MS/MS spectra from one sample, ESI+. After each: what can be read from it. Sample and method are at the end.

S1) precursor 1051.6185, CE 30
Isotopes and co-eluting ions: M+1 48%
79.9752[7]
88.0400[36] C3H6NO2+
106.0503[29] C3H8NO3+
155.0107[30] C3H8O5P+
237.1662[8]
302.3456[8]
341.3048[100]
354.3021[12] C21H40NO3+
400.8844[8]
409.2037[8]
421.2690[19]
500.2111[8]
846.0444[9]
Ion formula C48H97N2O18P2+; adduct and structure open. Class: Glycerophospholipids. This ion alone may not settle the call. tR 1.5 min.

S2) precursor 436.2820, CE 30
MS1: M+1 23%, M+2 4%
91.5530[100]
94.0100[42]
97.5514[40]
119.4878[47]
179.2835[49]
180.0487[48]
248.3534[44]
Ion formula C21H43NO6P+; adduct and structure open. This ion alone may not settle the call. Much of the strong signal is not assigned to this ion. tR 1.5 min.

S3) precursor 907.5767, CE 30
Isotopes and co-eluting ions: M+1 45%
65.9176[41]
77.1011[41]
128.0058[39]
255.9368[43] C3HN2O10P+•
313.2744[100] C19H37O3+
501.8401[44]
534.4484[48]
A weak lead: LPE 16:0, C21H44NO7P, [2M+H]+. This ion alone may not settle the call. tR 1.5 min.

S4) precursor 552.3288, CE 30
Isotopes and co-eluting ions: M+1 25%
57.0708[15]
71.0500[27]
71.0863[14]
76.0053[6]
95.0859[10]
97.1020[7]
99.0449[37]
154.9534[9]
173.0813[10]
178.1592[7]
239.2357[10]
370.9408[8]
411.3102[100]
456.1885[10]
Ion formula C26H51NO9P+; adduct and structure open. tR 1.5 min.

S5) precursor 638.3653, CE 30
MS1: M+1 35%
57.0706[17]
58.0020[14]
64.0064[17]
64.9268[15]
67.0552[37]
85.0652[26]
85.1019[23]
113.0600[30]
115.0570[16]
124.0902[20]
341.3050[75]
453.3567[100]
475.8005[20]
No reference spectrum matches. No confident formula. Low-mass fragments fit 85.1019 C6H13+, 85.0652 C5H9O+, 67.0552 C5H7+, 57.0706 C4H9+. tR 1.5 min.

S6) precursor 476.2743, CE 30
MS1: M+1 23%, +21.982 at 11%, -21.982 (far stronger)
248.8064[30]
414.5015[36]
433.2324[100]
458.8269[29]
Best ion formula, uncertain: C21H44NNaO7P+. A better scan would help confirm this. tR 1.5 min.

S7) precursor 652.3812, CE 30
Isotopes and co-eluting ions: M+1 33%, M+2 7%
57.0708[16] C4H9+
71.0864[14] C5H11+
81.0707[77] C6H9+
85.1018[13] C6H13+
88.0401[9] C3H6NO2+
95.0862[11] C7H11+
99.0809[11] C6H11O+
109.0651[12] C7H9O+
109.1014[9] C8H13+
127.0756[25] C7H11O2+
214.1081[9] C10H16NO4+
341.3050[37]
449.3616[18]
467.3731[100]
Ion formula C31H59NO11P+; adduct and structure open. Class: Glycerophospholipids. tR 1.5 min.

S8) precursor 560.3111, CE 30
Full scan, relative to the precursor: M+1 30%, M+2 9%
60.0610[11]
86.0971[25] C5H12N+
104.1075[100] C5H14NO+
115.0462[10]
130.8733[11]
184.0733[12] C5H15NO4P+
262.0438[11]
314.1100[11]
501.2390[20] C23H43KO7P+ (C3H9N lost)
Likely the lipid LPC 18:1 (C26H52NO7P, [M+K]+). tR 1.5 min.

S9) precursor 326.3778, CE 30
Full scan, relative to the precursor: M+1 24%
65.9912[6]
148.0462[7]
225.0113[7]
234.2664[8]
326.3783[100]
Best ion formula, uncertain: C22H48N+. tR 1.5 min.

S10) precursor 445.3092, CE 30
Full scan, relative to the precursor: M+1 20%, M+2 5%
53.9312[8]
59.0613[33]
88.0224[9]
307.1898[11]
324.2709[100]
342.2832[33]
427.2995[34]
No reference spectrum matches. Candidate ion formulas, none certain: C23H45N2O4S+, score 0.61. If right, neutral C23H44N2O4S, [M+H]+. Assuming C23H45N2O4S+: peaks explained: 427.2995 C23H43N2O3S+, 342.2832 C20H40NOS+, 88.0224 C3H6NS+, 59.0613 C2H7N2+. tR 1.5 min.

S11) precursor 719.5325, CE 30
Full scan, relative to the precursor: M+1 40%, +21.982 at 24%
51.0625[4]
64.9026[5]
76.9710[3]
184.0734[100] C5H15NO4P+
284.2321[5]
573.3058[5]
Likely the lipid PC 30:2 (C38H72NO8P, [M+NH4]+). tR 1.6 min.

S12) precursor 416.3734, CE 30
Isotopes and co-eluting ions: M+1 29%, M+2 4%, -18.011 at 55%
119.0858[9] C9H11+
174.1114[7]
283.2633[100] C18H35O2+
297.2786[94]
416.3730[19] C24H50NO4+ (precursor)
Best ion formula, uncertain: C24H50NO4+. tR 1.6 min.

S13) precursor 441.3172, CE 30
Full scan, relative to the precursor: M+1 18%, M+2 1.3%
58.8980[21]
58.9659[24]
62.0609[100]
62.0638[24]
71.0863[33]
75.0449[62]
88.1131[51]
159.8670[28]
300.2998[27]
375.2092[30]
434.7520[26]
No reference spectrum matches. Candidate ion formulas, none certain: C20H45N2O8+, score 0.11. Mass differences fit C2H8NO4P to 300.2998. Low-mass fragments fit 88.1131 C5H14N+, 75.0449 C3H7O2+, 71.0863 C5H11+, 62.0609 C2H8NO+. tR 1.6 min.

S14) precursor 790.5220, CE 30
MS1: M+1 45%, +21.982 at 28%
57.9666[30]
81.0710[32] C6H9+
89.0601[28]
123.1176[28] C9H15+
184.0741[100] C5H15NO4P+
355.7921[35]
411.3282[39] C28H43O2+
613.4798[60] C39H66O3P+
Best ion formula, uncertain: C41H77NO11P+. A better scan would help confirm this. tR 1.6 min.

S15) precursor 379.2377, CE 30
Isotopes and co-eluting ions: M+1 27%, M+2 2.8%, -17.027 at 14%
57.0709[13] C4H9+ (piece *CCCC)
71.0864[12] C5H11+
105.0341[5] C7H5O+
143.8609[3]
150.9750[2]
157.0278[3]
204.0816[3]
232.0758[100]
250.0864[83] C16H12NO2+ (piece *OC(=O)C(C#N)=C(c1ccccc1)c1ccccc1)
359.1631[3]
[M+NH4]+ of C24H27NO2: Octocrylene, CCCCC(CC)COC(=O)C(C#N)=C(c1ccccc1)c1ccccc1. Class: Benzene and substituted derivatives. tR 1.6 min.
Structure candidates for C24H27NO2 [M+NH4]+, most likely first: Octocrylene, CCCCC(CC)COC(=O)C(C#N)=C(c1ccccc1)c1ccccc1: 0.96; something else: 0.04

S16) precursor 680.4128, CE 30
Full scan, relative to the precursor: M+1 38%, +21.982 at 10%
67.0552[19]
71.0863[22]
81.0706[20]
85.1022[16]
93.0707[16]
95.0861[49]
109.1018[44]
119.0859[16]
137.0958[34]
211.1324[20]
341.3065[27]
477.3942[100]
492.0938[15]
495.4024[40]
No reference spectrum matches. No confident formula. Low-mass fragments fit 119.0859 C9H11+, 109.1018 C8H13+, 95.0861 C7H11+, 93.0707 C7H9+, 85.1022 C6H13+, 81.0706 C6H9+, 71.0863 C5H11+, 67.0552 C5H7+. tR 1.6 min.

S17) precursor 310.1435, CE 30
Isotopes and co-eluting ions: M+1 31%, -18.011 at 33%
98.8863[16]
105.0342[19] C7H5O+
232.0763[100] C16H10NO+ (C3H10O2 lost)
250.0867[22] C16H12NO2+ (C3H8O lost)
Best ion formula, uncertain: C19H20NO3+. tR 1.7 min.
Structure candidates for C19H19NO3 [M+H]+, most likely first: propan-2-yl 5,5-diphenyl-4H-1,2-oxazole-3-carboxylate, CC(C)OC(=O)C1=NOC(c2ccccc2)(c2ccccc2)C1: 0.07; propyl 2-[3-(2-aminophenyl)prop-2-enoyl]benzoate, CCCOC(=O)c1ccccc1C(=O)C=Cc1ccccc1N: 0.05; propyl 5,5-diphenyl-4H-1,2-oxazole-3-carboxylate, CCCOC(=O)C1=NOC(c2ccccc2)(c2ccccc2)C1: 0.05; something else: 0.83

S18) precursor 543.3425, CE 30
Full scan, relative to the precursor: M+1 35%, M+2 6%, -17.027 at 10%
59.0614[100] C2H7N2+
176.9494[3]
226.7683[3]
310.2055[4]
Best ion formula, uncertain: C31H47N2O6+. This ion alone may not settle the call. tR 1.7 min.

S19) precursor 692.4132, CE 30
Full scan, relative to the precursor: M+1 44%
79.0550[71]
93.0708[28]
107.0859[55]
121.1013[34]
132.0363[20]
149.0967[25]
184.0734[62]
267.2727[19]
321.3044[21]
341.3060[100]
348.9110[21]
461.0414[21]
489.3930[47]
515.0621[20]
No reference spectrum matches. Candidate ion formulas, none certain: C39H59NNaO8+, score 0.10. Low-mass fragments fit 149.0967 C10H13O+, 121.1013 C9H13+, 107.0859 C8H11+, 93.0708 C7H9+, 79.0550 C6H7+. tR 1.7 min.

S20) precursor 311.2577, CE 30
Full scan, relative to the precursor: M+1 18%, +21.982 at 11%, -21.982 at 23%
57.0709[15] C4H9+
69.0616[9]
69.0708[11] C5H9+
71.0865[12] C5H11+
78.0172[10]
81.0705[16] C6H9+
95.0862[17] C7H11+
121.1014[18] C9H13+
141.1275[19] C9H17O+
153.1273[14] C10H17O+
183.1376[13]
251.0467[100]
311.2581[14] C19H35O3+ (precursor)
Ion formula C19H35O3+; adduct and structure open. tR 1.7 min.

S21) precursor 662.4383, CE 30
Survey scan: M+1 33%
90.9599[6]
111.0011[7]
184.0735[100] C5H15NO4P+
269.9624[6]
578.5714[7]
Likely formula C34H66NO10P ([M+H-H2O]+, ion C34H65NO9P+). tR 1.7 min.

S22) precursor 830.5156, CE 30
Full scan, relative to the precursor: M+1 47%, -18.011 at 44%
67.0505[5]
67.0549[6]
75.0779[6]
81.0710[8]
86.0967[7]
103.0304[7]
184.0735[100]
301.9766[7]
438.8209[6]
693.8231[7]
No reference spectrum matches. No confident formula. Low-mass fragments fit 86.0967 C5H12N+, 81.0710 C6H9+, 67.0549 C5H7+. tR 1.7 min.

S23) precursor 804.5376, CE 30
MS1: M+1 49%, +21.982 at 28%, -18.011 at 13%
68.9464[3]
80.9711[3]
86.0971[7] C5H12N+
104.1073[4]
142.8259[3]
184.0733[100] C5H15NO4P+
202.9014[4]
275.1691[3]
313.2729[6]
570.8360[4]
Likely formula C42H78NO11P ([M+H]+, ion C42H79NO11P+). A better scan would help confirm this. tR 1.7 min.

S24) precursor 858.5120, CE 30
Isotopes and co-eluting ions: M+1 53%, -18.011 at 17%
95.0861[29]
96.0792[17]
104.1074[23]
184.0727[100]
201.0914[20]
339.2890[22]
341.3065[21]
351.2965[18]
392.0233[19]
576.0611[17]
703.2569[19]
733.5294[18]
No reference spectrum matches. No confident formula. Low-mass fragments fit 104.1074 C5H14NO+, 95.0861 C7H11+. Commonly read as 104.1074 (choline), though other structures fit. tR 1.7 min.

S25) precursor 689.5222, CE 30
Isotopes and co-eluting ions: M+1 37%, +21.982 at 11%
86.0971[8] C5H12N+
184.0733[100] C5H15NO4P+
477.4781[7] C31H61N2O+
502.5378[7] C35H68N+
508.6794[8]
658.3629[7]
Likely formula C37H70NO7P ([M+NH4]+, ion C37H74N2O7P+). tR 1.7 min.

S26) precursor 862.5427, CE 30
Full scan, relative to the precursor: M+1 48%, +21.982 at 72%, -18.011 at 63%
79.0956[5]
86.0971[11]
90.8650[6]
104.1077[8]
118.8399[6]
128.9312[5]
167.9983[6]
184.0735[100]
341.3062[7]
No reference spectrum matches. No confident formula. Low-mass fragments fit 104.1077 C5H14NO+, 86.0971 C5H12N+. tR 1.8 min.

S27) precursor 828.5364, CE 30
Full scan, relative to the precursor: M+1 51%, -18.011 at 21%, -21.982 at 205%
86.0970[19] C5H12N+
161.0040[9]
184.0735[100] C5H15NO4P+
372.0225[9]
487.3805[11] C31H51O4+
503.0131[12]
560.1283[13]
645.4701[46]
Likely formula C44H78NO11P ([M+H]+, ion C44H79NO11P+). A better scan would help confirm this. tR 1.8 min.
Structure candidates for C44H78NO11P [M+H]+, most likely first: CCCCCC=CCC1C(=CC2OC2CCCC(=O)OC(COC(=O)CCCCCCCCCCCCCCC)COP(=O)([O-])OCC[N+](C)(C)C)C(=O)CC1O: 0.30; CCCCCCC=CCCCCCCCC(=O)OCC(COP(=O)([O-])OCC[N+](C)(C)C)OC(=O)CCCC=CCC1C(O)CC(=O)C1C=CC(O)CCCCC: 0.03; CCCCCCC=CCCCCCCCC(=O)OC(COC(=O)CCCC=CCC1C(O)CC(=O)C1C=CC(O)CCCCC)COP(=O)([O-])OCC[N+](C)(C)C: 0.03; something else: 0.64

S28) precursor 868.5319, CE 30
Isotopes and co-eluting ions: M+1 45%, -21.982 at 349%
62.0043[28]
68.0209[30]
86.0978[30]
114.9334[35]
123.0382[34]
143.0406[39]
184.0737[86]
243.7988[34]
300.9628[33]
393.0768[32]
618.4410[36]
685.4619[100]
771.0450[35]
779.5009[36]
Best ion formula, uncertain: C44H80NNaO12P+. This ion alone may not settle the call. tR 1.8 min.

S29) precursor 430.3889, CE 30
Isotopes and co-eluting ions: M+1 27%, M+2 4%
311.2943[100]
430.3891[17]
Ion formula C25H52NO4+; adduct and structure open. A better scan would help confirm this. tR 1.8 min.

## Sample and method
Organism: Homo sapiens
Acquired on: Thermo Q Exactive Orbitrap
Sample: extract: methanol; clinical group: healthy control; material: whole blood; method: reversed-phase C18, positive mode; disease state: Healthy control; chromatography: Reversed phase; Phenomenex Kinetex C18 (30 x 2.1mm,1.7um)
Project: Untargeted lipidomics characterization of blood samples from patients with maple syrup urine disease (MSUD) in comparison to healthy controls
